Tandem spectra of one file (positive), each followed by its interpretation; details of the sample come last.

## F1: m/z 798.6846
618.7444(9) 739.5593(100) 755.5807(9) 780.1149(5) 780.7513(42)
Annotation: Tentative composition C47H92NO8+. This scan alone may not settle the call. Some main peaks are unassigned, so the spectrum may be mixed. RT 1454 s.

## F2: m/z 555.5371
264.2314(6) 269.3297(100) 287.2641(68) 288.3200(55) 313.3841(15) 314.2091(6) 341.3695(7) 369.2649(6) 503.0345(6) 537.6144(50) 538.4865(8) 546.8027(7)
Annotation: Tentative composition C35H71O4+. Another ion of the same compound would help confirm this. Some main peaks are unassigned, so the spectrum may be mixed. RT 1463 s.

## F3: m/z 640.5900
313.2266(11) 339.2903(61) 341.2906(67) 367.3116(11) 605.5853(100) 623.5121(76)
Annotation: Tentative composition C39H78NO5+. Some main peaks are unassigned, so the spectrum may be mixed. RT 1466 s.

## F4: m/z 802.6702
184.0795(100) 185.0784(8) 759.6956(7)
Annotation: Ion formula C46H93NO7P+; adduct and structure open. This scan alone may not settle the call. RT 1447 s.

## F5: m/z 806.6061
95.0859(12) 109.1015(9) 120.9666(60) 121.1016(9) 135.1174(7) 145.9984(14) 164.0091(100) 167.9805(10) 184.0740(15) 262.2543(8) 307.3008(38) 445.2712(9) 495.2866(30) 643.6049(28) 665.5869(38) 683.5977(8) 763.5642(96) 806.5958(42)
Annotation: Tentative composition C45H86NNaO7P+. Likely class: Glycerophospholipids. RT 1458 s.
Peaks: m/z 763.5642 C43H81NaO7P+ (loss of C2H5N); m/z 683.5977 C43H80NaO4+; m/z 665.5869 C43H78NaO3+; m/z 495.2866 C25H45NaO6P+; m/z 445.2712 C21H43NaO6P+; m/z 307.3008 C21H39O+; m/z 262.2543 C18H32N+; m/z 164.0091 C2H8NNaO4P+; m/z 145.9984 C2H6NNaO3P+; m/z 135.1174 C10H15+; m/z 121.1016 C9H13+; m/z 109.1015 C8H13+; m/z 95.0859 C7H11+

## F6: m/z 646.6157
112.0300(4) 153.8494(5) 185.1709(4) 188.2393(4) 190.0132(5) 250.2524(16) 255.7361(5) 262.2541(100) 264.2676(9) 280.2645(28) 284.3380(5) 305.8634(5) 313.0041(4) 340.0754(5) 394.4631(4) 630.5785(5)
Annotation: Ion C42H80NO3+, likely [M+H]+ of C42H79NO3; structure open. This scan alone may not settle the call. RT 1429 s.
Peaks: m/z 280.2645 C18H34NO+; m/z 262.2541 C18H32N+

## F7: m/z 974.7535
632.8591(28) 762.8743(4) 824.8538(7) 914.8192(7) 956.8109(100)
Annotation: Tentative composition C54H104NO13+. This scan alone may not settle the call. Some main peaks are unassigned, so the spectrum may be mixed. RT 1449 s.

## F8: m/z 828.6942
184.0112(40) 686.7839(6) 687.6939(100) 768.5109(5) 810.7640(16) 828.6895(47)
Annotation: Likely the lipid HexCer 42:0;O4 (C48H95NO10, [M+H-H2O]+). This scan alone may not settle the call. RT 1461 s.

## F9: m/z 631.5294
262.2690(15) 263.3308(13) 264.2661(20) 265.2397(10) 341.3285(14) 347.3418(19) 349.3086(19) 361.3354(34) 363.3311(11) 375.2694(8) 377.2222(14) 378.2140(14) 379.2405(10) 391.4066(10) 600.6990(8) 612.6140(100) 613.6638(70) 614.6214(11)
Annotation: Tentative composition C38H72NaO5+. Another ion of the same compound would help confirm this. RT 1442 s.

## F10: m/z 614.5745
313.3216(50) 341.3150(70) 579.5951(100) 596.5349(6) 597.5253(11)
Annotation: Tentative composition C37H76NO5+. This scan alone may not settle the call. Some main peaks are unassigned, so the spectrum may be mixed. RT 1463 s.

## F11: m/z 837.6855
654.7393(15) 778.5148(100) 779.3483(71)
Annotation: Tentative composition C47H95N2NaO6P+. This scan alone may not settle the call. Some main peaks are unassigned, so the spectrum may be mixed. RT 1464 s.

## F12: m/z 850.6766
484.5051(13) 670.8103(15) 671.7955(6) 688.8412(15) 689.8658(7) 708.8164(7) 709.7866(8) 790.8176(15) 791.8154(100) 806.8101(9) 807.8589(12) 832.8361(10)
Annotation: Tentative composition C48H93NNaO9+. Another ion of the same compound would help confirm this. RT 1461 s.

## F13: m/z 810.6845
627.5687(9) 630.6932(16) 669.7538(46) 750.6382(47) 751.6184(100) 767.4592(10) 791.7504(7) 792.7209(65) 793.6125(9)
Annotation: Tentative composition C48H92NO8+. Some main peaks are unassigned, so the spectrum may be mixed. RT 1431 s.

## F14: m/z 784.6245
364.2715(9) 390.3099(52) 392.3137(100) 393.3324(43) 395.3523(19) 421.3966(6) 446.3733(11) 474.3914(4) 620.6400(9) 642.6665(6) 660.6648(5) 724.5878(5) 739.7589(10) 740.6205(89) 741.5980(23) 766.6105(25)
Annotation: Tentative composition C45H87NO7P+. RT 1453 s.

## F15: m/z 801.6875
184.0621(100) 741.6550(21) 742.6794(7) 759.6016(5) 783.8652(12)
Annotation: Tentative composition C46H94N2O6P+. RT 1443 s.

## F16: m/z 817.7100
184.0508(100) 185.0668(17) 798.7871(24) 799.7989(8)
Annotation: A weak lead: SM 42:1;O2, C47H95N2O6P, [M+H]+. What was isolated is the M+2 isotope of that ion. RT 1466 s.

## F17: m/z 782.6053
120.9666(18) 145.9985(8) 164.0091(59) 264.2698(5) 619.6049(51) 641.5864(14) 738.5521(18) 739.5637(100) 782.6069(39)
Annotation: A weak lead: PE O-38:1, C43H86NO7P, [M+Na]+. RT 1456 s.
Peaks: m/z 782.6069 C43H86NNaO7P+ precursor; m/z 739.5637 C41H81NaO7P+ (loss of C2H5N); m/z 641.5864 C41H78NaO3+; m/z 264.2698 C18H34N+; m/z 164.0091 C2H8NNaO4P+; m/z 145.9985 C2H6NNaO3P+

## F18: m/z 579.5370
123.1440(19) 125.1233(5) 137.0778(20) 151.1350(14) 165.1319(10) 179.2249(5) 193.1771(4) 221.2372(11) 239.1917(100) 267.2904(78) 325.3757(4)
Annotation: Ion formula C37H71O4+; adduct and structure open. This scan alone may not settle the call. Some main peaks are unassigned, so the spectrum may be mixed. RT 1460 s.

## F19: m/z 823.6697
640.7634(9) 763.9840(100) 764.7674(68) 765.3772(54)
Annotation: Ion formula C46H93N2NaO6P+; adduct and structure open. This scan alone may not settle the call. Some main peaks are unassigned, so the spectrum may be mixed. RT 1439 s.

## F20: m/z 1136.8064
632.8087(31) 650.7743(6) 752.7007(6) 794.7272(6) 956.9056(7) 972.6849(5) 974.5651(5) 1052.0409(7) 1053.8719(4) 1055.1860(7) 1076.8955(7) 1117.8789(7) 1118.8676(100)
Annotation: Tentative composition C60H114NO18+. This scan alone may not settle the call. Some main peaks are unassigned, so the spectrum may be mixed. RT 1433 s.

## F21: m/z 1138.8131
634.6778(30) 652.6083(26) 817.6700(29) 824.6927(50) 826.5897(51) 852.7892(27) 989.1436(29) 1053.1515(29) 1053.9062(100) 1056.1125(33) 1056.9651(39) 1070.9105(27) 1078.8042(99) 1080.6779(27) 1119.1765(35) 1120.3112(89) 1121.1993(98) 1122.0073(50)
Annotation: Tentative composition C60H114NO18+. What was isolated is the M+2 isotope of that ion. RT 1437 s.

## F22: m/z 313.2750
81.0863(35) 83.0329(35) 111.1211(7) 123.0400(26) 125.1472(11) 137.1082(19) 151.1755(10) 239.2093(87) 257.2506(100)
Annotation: Tentative composition C19H37O3+. This scan alone may not settle the call. Some main peaks are unassigned, so the spectrum may be mixed. RT 1465 s.

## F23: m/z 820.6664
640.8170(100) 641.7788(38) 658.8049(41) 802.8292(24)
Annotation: Tentative composition C47H91NNaO8+. Another ion of the same compound would help confirm this. RT 1450 s.

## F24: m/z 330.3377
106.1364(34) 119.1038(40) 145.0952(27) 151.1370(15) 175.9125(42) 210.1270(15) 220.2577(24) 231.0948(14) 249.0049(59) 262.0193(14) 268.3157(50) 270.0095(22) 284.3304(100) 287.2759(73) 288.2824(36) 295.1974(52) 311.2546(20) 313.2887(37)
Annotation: Tentative composition C20H44NO2+. Some main peaks are unassigned, so the spectrum may be mixed. RT 1456 s.

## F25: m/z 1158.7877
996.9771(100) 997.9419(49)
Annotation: Ion formula C60H113NNaO18+; adduct and structure open. Another ion of the same compound would help confirm this. RT 1435 s.

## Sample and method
Organism or sample type: Homo sapiens
Instrument: LTQ Orbitrap Velos
Strain: HEK293T
Material: cells
Time: 48 h
Treatment: viral protein NSP6 plasmid
Title: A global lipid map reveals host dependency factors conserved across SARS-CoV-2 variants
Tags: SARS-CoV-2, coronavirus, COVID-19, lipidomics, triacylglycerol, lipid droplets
